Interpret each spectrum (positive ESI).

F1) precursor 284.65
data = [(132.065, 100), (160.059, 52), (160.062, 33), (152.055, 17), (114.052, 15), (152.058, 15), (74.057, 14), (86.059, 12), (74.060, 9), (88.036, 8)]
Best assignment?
Fragments with one fitting formula: 74.060 C3H8NO+. RT 545 s.

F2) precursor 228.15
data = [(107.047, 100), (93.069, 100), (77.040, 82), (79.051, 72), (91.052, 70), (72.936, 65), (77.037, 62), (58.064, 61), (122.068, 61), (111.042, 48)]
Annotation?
No annotation. RT 546 s.

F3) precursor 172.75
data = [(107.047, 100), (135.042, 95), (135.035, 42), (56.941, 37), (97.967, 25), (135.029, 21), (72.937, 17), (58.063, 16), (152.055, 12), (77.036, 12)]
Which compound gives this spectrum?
Unknown. RT 546 s.

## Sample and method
Organism listed for the study: Water
Run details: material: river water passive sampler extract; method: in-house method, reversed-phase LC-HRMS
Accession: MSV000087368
